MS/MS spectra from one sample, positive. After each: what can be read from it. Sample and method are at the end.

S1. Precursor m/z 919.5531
strong (>30%): 519.238 520.251 [C25H36N4O8+•] 593.268 606.290 [C34H42N2O8+•] 745.360 [C46H51NO8+•] 746.362 883.522 901.546 [C55H73N4O7+ loss of H2O] 917.544 919.556 [precursor]
medium (5-30%): 521.242 533.264 [C31H37N2O6+] 591.261 [C35H35N4O5+] 592.275 [C33H40N2O8+•] 607.256 [C35H35N4O6+] 609.259 [C36H37N2O7+] 884.544 [C55H72N4O6+•] 902.543
Annotation: Ion formula probably C55H75N4O8+. This scan alone may not settle the call. (p = 0.78). tR 9.6 min.

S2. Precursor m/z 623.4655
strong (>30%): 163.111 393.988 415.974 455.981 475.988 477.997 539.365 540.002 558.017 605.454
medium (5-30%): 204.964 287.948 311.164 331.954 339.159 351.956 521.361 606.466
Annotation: Ion formula probably C40H63O5+. tR 10.1 min.

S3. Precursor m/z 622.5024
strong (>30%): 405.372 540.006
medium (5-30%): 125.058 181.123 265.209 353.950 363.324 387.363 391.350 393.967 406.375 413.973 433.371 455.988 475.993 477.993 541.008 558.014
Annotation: Ion formula probably C37H68NO6+. This scan alone may not settle the call. tR 9.9 min.

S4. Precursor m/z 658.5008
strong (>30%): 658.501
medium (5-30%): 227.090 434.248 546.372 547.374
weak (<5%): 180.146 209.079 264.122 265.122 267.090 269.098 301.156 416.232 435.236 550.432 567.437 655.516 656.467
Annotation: Losses from the precursor: C3H9NO2 to 567.437. No formula scored well. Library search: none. tR 9.5 min.

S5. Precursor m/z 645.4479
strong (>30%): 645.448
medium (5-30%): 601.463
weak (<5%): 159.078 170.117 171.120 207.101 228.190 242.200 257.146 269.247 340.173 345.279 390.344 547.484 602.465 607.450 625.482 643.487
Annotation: Ion formula probably C40H62NaO5+. This ion alone may not settle the call. tR 10.0 min.

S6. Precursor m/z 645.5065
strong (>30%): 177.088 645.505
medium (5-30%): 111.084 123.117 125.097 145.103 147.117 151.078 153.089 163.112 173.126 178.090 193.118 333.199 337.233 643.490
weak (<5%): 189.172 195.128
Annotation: Small ions: 163.112 C11H15O+, 123.117 C9H15+. No formula scored well. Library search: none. tR 9.7 min.

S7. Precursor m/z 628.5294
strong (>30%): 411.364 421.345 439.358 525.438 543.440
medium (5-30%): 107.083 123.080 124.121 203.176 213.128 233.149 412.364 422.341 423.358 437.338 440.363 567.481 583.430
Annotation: Ion formula probably C40H70NO4+. tR 9.6 min.

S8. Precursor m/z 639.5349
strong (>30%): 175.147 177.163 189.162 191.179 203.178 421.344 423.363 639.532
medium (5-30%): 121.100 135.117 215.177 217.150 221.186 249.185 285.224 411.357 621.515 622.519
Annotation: Ion formula probably C42H71O4+. tR 9.7 min.

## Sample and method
Organism or sample type: Atta texana
Acquired on: maXis
Material: fungus garden
Method: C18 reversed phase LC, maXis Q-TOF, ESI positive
Setting: fungus garden layer C
Extract: dichloromethane-methanol (2:1)
Project: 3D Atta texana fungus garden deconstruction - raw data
